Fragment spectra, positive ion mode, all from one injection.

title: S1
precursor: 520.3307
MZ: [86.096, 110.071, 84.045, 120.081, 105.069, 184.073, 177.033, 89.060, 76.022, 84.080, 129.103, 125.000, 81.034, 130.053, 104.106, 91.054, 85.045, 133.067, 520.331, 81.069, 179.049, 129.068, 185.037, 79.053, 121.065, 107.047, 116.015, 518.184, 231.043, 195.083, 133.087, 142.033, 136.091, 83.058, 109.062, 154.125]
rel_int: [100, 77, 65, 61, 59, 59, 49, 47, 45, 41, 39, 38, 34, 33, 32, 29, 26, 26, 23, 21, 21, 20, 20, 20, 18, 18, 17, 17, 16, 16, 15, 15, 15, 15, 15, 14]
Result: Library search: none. Formula: undetermined. Fragments with one fitting formula: 104.106 C5H14NO+, 89.060 C4H9O2+, 86.096 C5H12N+, 84.080 C5H10N+, 84.045 C4H6NO+. It comes off at 2.5 min.

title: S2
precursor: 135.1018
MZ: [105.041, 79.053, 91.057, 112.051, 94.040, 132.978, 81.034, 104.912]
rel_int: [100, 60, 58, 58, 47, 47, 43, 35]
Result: C6H15O3+; most likely C6H14O3 as [M+H]+. No structure assigned. Much of the strong signal is not assigned to this ion. It comes off at 2.4 min.

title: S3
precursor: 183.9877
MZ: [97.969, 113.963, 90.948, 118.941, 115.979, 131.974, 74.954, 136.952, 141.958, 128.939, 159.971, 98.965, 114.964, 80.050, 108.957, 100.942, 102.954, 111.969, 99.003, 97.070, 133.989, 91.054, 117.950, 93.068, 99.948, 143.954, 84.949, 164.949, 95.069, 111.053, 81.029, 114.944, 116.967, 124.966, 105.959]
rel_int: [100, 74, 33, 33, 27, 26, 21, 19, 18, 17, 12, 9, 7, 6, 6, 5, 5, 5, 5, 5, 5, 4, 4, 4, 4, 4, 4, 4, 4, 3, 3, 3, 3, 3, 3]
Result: Reads as inorganic or metal-containing ion. It comes off at 2.3 min.

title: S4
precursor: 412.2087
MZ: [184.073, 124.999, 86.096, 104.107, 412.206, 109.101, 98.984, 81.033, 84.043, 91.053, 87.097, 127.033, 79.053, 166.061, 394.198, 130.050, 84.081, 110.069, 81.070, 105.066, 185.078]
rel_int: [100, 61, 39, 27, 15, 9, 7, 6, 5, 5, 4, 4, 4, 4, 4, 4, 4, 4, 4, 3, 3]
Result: Tentatively the lipid LPC 9:1;O (C17H34NO8P, [M+H]+). It comes off at 2.5 min.
Annotated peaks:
- 79.053 C6H7+
- 81.033 C5H5O+
- 84.043 C4H6NO+
- 86.096 C5H12N+
- 91.053 C7H7+
- 98.984 H4O4P+
- 104.107 C5H14NO+
- 109.101 C8H13+
- 124.999 C2H6O4P+
- 130.050 C5H8NO3+
- 184.073 C5H15NO4P+
- 394.198 C17H33NO7P+ loss of H2O
- 412.206 C17H35NO8P+ precursor

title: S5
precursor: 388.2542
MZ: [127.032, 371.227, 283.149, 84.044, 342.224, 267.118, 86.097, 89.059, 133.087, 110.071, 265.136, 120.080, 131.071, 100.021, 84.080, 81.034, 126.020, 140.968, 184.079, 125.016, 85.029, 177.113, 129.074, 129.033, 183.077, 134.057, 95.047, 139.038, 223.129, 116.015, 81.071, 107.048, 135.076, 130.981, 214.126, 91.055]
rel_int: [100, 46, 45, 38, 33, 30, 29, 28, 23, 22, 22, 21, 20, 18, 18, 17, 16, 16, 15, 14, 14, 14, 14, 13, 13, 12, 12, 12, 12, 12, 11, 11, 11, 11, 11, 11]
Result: Best ion formula, uncertain: C16H38NO9+. A better scan would help confirm this. It comes off at 2.4 min.

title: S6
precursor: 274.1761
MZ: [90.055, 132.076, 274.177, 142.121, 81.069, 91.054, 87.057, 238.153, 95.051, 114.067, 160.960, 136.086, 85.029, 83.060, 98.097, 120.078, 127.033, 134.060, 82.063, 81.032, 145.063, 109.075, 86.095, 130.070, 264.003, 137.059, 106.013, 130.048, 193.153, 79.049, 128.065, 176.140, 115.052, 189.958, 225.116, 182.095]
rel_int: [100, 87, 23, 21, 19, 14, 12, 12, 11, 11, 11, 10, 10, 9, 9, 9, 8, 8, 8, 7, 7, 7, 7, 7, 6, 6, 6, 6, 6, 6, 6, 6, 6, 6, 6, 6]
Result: Best ion formula, uncertain: C12H24N3O4+. Class: Carboxylic acids and derivatives. A better scan would help confirm this. It comes off at 2.4 min.
Annotated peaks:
- 81.069 C6H9+
- 83.060 C4H7N2+
- 85.029 C4H5O2+
- 86.095 C5H12N+
- 87.057 C3H7N2O+
- 90.055 C3H8NO2+
- 91.054 C7H7+
- 98.097 C6H12N+
- 106.013 C2H4NO4+
- 109.075 C6H9N2+
- 114.067 C4H8N3O+
- 130.048 C5H8NO3+
- 132.076 C4H10N3O2+
- 134.060 C8H8NO+
- 136.086 C7H10N3+
- 176.140 C7H18N3O2+ loss of C5H6O2
- 193.153 C8H21N2O3+ loss of C4H3NO
- 238.153 C12H20N3O2+ loss of 2 H2O
- 274.177 C12H24N3O4+ precursor

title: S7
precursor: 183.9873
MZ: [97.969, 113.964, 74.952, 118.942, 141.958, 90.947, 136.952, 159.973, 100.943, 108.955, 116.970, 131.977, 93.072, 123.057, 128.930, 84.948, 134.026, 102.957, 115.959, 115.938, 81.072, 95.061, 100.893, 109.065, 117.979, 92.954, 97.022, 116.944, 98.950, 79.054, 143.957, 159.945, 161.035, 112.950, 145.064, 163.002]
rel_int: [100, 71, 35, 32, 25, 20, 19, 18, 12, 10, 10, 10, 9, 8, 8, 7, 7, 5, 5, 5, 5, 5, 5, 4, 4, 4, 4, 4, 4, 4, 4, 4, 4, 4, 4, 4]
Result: Reads as inorganic or metal-containing ion. It comes off at 2.3 min.

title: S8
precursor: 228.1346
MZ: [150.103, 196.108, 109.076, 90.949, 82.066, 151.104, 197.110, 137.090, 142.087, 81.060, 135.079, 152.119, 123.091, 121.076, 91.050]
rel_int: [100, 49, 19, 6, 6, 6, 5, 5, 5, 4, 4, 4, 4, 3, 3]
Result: Best ion formula, uncertain: C10H18N3O3+. A better scan would help confirm this. It comes off at 2.3 min.
Annotated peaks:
- 82.066 C5H8N+
- 109.076 C6H9N2+
- 142.087 C7H12NO2+ loss of C3H6N2O
- 150.103 C8H12N3+ loss of C2H6O3
- 152.119 C8H14N3+ loss of C2H4O3
- 196.108 C9H14N3O2+ loss of CH4O

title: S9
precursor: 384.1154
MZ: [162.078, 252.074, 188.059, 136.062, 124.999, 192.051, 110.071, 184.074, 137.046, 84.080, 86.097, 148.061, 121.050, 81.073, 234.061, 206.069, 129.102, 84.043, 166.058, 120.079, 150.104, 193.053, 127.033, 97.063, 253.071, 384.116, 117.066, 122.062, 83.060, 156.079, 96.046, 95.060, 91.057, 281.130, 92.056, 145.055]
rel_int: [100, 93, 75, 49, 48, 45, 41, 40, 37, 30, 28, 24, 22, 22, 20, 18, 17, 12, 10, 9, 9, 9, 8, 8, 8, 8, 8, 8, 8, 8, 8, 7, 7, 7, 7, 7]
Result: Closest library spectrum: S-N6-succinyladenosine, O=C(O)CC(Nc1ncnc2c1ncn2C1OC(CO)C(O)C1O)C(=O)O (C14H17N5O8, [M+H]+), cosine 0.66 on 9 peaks; too weak to name it. Formula: undetermined. Neutral losses: C5H8O4 to 252.074. Fragments with one fitting formula: 96.046 C5H6NO+, 86.097 C5H12N+, 84.080 C5H10N+. It comes off at 2.4 min.

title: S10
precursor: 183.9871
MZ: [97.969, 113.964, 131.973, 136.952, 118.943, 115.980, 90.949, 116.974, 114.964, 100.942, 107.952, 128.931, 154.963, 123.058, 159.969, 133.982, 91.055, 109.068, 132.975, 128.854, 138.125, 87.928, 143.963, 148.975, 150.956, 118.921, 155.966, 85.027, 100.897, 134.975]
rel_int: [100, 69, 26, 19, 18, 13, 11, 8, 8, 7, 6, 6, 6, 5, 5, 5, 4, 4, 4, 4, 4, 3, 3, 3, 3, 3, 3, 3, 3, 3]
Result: Reads as inorganic or metal-containing ion. A better scan would help confirm this. It comes off at 2.2 min.

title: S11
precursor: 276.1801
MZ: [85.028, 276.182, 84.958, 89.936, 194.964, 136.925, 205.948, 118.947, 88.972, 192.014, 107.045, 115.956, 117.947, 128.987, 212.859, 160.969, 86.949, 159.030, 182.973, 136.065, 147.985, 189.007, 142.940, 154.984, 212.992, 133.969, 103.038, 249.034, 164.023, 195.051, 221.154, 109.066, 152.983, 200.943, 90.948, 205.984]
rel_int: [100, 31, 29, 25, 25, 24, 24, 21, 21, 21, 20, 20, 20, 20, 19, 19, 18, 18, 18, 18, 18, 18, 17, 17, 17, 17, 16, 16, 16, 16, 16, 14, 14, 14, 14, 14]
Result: Ion formula C13H26NO5+; adduct and structure open. A better scan would help confirm this. Much of the strong signal is not assigned to this ion. It comes off at 2.2 min.

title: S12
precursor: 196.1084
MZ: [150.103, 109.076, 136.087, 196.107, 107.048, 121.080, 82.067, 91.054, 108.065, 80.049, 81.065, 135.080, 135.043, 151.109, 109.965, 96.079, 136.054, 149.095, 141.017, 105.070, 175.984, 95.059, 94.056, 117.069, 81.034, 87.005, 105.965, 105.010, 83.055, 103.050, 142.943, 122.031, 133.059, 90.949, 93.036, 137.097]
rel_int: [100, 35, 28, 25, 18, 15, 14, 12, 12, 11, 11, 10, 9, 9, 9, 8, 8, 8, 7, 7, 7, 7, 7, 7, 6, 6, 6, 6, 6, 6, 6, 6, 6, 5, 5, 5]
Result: C9H14N3O2+; most likely C9H13N3O2 as [M+H]+. No structure assigned. It comes off at 2.3 min.
Annotated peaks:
- 80.049 C5H6N+
- 81.034 C5H5O+
- 82.067 C5H8N+
- 91.054 C7H7+
- 103.050 C3H7N2O2+ loss of C6H7N
- 105.070 C8H9+ loss of CH5N3O2
- 107.048 C7H7O+ loss of C2H7N3O
- 109.076 C6H9N2+ loss of C3H5NO2
- 135.043 C8H7O2+ loss of CH7N3
- 136.087 C7H10N3+ loss of C2H4O2
- 150.103 C8H12N3+ loss of CH2O2
- 196.107 C9H14N3O2+ precursor

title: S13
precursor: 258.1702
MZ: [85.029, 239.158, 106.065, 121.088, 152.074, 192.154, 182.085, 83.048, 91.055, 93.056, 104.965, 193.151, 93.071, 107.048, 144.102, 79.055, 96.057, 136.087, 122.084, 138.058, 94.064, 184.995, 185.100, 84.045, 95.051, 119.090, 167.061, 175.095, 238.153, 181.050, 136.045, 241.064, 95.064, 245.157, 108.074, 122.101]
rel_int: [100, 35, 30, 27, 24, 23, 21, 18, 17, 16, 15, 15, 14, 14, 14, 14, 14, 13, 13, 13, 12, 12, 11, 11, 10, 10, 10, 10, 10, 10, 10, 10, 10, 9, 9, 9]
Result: C13H24NO4+; most likely C13H23NO4 as [M+H]+. No structure assigned. A better scan would help confirm this. It comes off at 2.4 min.
Annotated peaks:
- 79.055 C6H7+
- 83.048 C5H7O+
- 84.045 C4H6NO+
- 85.029 C4H5O2+
- 91.055 C7H7+
- 93.056 C3H9O3+
- 93.071 C7H9+
- 94.064 C6H8N+
- 106.065 C7H8N+
- 107.048 C7H7O+
- 144.102 C7H14NO2+
- 175.095 C8H15O4+ loss of C5H9N

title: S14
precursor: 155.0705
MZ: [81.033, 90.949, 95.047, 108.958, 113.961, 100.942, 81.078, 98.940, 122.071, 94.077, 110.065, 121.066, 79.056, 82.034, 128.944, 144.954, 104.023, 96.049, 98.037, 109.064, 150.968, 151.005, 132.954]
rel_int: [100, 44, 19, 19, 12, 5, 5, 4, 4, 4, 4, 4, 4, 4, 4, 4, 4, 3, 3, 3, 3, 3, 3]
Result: Best ion formula, uncertain: C8H11O3+. It comes off at 2.4 min.
Chance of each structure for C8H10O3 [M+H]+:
- Furfuryl propionate, CCC(=O)OCc1ccco1, p=0.30
- ethyl 2-(furan-2-yl)acetate, CCOC(=O)Cc1ccco1, p=0.13
- not listed, p=0.57
Annotated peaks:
- 81.033 C5H5O+ loss of C3H6O2

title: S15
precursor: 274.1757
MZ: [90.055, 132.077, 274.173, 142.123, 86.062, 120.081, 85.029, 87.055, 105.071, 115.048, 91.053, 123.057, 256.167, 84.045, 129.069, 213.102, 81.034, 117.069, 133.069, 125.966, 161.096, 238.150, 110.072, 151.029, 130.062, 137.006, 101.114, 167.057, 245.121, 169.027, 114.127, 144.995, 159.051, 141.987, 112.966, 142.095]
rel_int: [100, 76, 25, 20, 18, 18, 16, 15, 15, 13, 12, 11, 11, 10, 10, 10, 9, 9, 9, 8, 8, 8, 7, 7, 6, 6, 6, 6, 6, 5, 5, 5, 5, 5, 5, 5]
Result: Best ion formula, uncertain: C12H24N3O4+. Class: Carboxylic acids and derivatives. A better scan would help confirm this. It comes off at 2.5 min.
Annotated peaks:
- 81.034 C5H5O+
- 84.045 C4H6NO+
- 85.029 C4H5O2+
- 87.055 C3H7N2O+
- 90.055 C3H8NO2+
- 91.053 C7H7+
- 105.071 C8H9+
- 110.072 C5H8N3+
- 114.127 C7H16N+
- 117.069 C9H9+
- 120.081 C8H10N+
- 123.057 C6H7N2O+
- 129.069 C10H9+
- 132.077 C4H10N3O2+
- 142.123 C8H16NO+
- 161.096 C11H13O+
- 256.167 C12H22N3O3+ loss of H2O

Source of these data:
Organism: Mus musculus
Instrument: maXis
Health: uninfected control
Material: heart tissue
Data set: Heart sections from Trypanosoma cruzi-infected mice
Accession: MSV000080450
